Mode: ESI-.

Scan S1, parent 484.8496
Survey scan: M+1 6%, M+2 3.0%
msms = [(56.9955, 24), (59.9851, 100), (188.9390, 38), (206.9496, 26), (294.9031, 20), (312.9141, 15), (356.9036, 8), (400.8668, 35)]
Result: Likely inorganic or metal-containing ion. Estimated probability 0.80. tR 856 s. CE 77.

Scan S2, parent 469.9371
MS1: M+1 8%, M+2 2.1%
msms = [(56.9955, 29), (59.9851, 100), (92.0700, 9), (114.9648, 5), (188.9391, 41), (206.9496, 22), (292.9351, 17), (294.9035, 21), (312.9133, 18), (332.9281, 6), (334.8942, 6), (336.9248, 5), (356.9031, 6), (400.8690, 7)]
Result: Likely inorganic or metal-containing ion. Estimated probability 0.65. tR 861 s. CE 77.

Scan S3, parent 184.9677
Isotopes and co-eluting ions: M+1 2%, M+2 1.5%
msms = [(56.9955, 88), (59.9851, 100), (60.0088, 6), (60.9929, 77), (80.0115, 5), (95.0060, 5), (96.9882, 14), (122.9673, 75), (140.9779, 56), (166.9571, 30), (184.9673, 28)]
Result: Losses from the precursor: H2O to 166.9571, CO2 to 140.9779. tR 867 s. CE 77.

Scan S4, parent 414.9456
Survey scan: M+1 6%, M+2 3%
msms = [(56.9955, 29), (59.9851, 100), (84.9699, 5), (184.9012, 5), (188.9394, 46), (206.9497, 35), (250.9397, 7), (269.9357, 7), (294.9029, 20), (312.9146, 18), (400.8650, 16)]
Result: Likely inorganic or metal-containing ion. Estimated probability 0.65. tR 861 s. CE 77.

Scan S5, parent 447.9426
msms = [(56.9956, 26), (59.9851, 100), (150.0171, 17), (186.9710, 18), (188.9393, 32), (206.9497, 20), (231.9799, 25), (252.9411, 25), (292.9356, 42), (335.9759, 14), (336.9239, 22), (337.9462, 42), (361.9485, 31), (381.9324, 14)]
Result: Likely inorganic or metal-containing ion. Estimated probability 0.65. The spectrum may be mixed. tR 857 s. CE 77.

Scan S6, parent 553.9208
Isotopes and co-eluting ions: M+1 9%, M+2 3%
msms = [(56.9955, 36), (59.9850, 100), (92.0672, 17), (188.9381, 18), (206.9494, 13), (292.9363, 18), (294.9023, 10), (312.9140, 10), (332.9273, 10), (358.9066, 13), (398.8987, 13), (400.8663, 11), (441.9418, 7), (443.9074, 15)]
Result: Likely inorganic or metal-containing ion. Estimated probability 0.65. tR 862 s. CE 77.

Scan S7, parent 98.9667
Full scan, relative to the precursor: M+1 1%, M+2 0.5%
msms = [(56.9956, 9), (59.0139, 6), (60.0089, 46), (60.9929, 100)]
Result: Best ion formula, uncertain: CH2ClO3-. What was isolated is the M+2 isotope of that ion. Estimated probability 0.74. tR 867 s. CE 77.

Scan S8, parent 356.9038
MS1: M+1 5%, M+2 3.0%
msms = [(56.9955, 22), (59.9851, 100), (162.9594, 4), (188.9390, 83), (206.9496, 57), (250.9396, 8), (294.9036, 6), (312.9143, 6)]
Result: Likely inorganic or metal-containing ion. Estimated probability 0.80. tR 860 s. CE 77.

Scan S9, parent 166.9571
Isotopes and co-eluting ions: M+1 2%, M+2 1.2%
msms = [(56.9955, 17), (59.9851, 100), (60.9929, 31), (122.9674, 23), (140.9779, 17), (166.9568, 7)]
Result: Likely inorganic or metal-containing ion. Estimated probability 0.80. tR 862 s. CE 77.

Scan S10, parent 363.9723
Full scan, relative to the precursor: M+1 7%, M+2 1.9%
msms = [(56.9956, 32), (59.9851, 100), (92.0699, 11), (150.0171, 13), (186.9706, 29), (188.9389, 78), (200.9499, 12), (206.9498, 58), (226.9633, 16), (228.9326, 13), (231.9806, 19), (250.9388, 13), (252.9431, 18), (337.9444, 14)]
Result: Likely inorganic or metal-containing ion. Estimated probability 0.65. tR 860 s. CE 77.

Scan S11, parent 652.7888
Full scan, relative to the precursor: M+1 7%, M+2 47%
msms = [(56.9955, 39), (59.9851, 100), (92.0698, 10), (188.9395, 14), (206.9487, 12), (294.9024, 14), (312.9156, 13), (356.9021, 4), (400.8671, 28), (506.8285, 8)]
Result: Likely inorganic or metal-containing ion. Estimated probability 0.80. tR 857 s. CE 77.

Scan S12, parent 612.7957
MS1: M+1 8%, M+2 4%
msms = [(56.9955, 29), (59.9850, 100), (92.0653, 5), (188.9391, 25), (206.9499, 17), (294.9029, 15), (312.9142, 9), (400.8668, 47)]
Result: Likely inorganic or metal-containing ion. Estimated probability 0.80. tR 857 s. CE 77.

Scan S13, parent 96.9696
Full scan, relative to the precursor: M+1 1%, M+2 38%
msms = [(56.9956, 22), (60.9929, 100, "CHO3- loss of HCl"), (77.9695, 17), (78.9589, 15, "CClO2- loss of H2O"), (78.9667, 26)]
Result: Likely formula CH3ClO3 ([M-H]-, ion CH2ClO3-). Class: Carboxylic acids and derivatives. Estimated probability 0.74. tR 863 s. CE 77.
Structure candidates for CH3ClO3 [M-H]-, most likely first: chloromethanetriol, OC(O)(O)Cl: 14% | dihydroxymethyl hypochlorite, OC(O)OCl: 7% | OOC(O)Cl (in silico): 6% | none of these: 73%

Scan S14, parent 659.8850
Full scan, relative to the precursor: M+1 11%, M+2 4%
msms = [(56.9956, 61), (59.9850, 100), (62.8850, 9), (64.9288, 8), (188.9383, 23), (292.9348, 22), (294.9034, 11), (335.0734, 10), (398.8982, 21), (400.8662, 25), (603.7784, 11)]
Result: Likely inorganic or metal-containing ion. Estimated probability 0.65. tR 862 s. CE 77.

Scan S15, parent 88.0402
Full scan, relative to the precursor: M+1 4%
msms = [(59.0136, 81, "C2H3O2- loss of CH3N"), (71.0137, 41, "C3H3O2- loss of NH3"), (72.9929, 27), (88.0402, 100, "C3H6NO2- precursor")]
Result: Likely formula C3H7NO2 ([M-H]-, ion C3H6NO2-). Estimated probability 0.77. tR 863 s. CE 77.
Structure candidates for C3H7NO2 [M-H]-, most likely first: Alanine, CC(N)C(=O)O: 42% | beta-Alanine, NCCC(=O)O: 7% | none of these: 51%

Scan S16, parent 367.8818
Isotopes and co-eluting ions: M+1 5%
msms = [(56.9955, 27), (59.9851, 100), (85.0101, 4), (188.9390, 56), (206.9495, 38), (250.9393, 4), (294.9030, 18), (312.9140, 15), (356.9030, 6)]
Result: Likely inorganic or metal-containing ion. Estimated probability 0.80. tR 860 s. CE 77.

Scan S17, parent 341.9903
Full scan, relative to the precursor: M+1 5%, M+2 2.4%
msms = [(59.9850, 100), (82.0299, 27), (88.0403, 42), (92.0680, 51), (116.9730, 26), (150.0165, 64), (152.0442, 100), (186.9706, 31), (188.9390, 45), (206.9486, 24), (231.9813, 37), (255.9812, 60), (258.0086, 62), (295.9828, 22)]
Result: Unknown. tR 864 s. CE 77.

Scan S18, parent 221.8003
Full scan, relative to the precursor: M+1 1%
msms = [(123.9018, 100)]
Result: Likely inorganic or metal-containing ion. Estimated probability 0.80. tR 859 s. CE 77.

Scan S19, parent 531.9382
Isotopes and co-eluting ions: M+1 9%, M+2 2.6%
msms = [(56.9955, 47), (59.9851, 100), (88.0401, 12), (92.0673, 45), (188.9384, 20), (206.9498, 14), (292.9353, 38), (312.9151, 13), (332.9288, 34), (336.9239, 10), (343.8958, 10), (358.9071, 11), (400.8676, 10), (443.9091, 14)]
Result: Likely inorganic or metal-containing ion. Estimated probability 0.65. tR 862 s. CE 77.

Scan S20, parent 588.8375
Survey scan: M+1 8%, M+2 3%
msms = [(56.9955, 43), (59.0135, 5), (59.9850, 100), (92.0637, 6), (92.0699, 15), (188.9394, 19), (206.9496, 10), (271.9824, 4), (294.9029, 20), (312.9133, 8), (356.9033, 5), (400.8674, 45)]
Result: Likely inorganic or metal-containing ion. Estimated probability 0.65. tR 866 s. CE 77.

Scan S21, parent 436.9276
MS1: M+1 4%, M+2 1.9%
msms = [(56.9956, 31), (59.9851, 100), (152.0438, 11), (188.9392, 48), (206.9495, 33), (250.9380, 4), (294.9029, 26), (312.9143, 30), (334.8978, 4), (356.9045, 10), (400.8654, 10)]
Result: Likely inorganic or metal-containing ion. Estimated probability 0.65. tR 865 s. CE 77.

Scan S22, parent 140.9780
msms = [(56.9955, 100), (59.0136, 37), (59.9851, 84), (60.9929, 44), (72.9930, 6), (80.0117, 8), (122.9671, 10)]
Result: No annotation. tR 858 s. CE 77.

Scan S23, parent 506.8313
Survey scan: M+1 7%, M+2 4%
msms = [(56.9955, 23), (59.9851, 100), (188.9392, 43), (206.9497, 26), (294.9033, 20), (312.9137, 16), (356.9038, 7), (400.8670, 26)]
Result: Likely inorganic or metal-containing ion. Estimated probability 0.80. tR 856 s. CE 77.

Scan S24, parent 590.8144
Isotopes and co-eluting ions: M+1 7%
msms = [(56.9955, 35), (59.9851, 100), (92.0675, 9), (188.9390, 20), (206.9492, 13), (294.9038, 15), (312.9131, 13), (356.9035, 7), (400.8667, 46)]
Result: Likely inorganic or metal-containing ion. Estimated probability 0.80. tR 861 s. CE 77.

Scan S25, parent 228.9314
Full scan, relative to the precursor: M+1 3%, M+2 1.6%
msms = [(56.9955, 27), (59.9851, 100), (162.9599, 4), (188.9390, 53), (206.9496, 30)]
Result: Likely inorganic or metal-containing ion. Estimated probability 0.80. tR 859 s. CE 77.

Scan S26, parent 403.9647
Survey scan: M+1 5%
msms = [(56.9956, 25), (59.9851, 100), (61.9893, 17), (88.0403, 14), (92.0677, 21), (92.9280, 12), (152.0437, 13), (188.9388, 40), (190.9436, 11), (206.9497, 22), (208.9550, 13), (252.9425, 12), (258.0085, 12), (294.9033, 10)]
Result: Likely inorganic or metal-containing ion. Estimated probability 0.65. tR 865 s. CE 77.

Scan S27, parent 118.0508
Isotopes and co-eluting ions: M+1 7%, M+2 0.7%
msms = [(59.0136, 41, "C2H3O2- loss of C2H5NO"), (60.9928, 7, "CHO3- loss of C3H7N"), (71.0138, 13, "C3H3O2- loss of CH5NO"), (72.0090, 63, "C2H2NO2- loss of C2H6O"), (72.9929, 6, "C2HO3- loss of C2H7N"), (74.0246, 100, "C2H4NO2- loss of C2H4O"), (74.9617, 49), (99.9256, 9), (118.0507, 28, "C4H8NO3- precursor")]
Result: [M-H]- of C4H9NO3; best candidate, uncertain: threonine, CC(O)C(N)C(=O)O. Estimated probability 0.70. tR 867 s. CE 77.
Structure candidates for C4H9NO3 [M-H]-, most likely first: threonine, CC(O)C(N)C(=O)O: 70% | 2,3-dihydroxybutanamide, CC(O)C(O)C(N)=O: 16% | none of these: 14%

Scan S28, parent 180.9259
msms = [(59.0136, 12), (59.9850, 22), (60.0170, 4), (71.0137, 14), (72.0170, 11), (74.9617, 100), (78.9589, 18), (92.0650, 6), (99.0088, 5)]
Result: Likely inorganic or metal-containing ion. Estimated probability 0.80. tR 867 s. CE 77.

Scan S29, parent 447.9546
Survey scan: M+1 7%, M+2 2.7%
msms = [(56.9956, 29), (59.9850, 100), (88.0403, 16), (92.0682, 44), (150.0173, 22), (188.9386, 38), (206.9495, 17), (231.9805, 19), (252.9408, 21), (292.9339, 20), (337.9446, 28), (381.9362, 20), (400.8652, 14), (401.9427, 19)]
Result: Likely inorganic or metal-containing ion. Estimated probability 0.65. tR 856 s. CE 77.

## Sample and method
Acquired on: Thermo Q Exactive Orbitrap
Study design: Ovarian cancer cell lines OVCAR-5 and CaOV3 and their carboplatin-resistant derivatives were compared by untargeted metabolomics to find features of chemoresistance. Media-only controls, extraction blanks and pooled QCs were also run.
Method: MS/MS negative mode
Run type: pooled QC
Sample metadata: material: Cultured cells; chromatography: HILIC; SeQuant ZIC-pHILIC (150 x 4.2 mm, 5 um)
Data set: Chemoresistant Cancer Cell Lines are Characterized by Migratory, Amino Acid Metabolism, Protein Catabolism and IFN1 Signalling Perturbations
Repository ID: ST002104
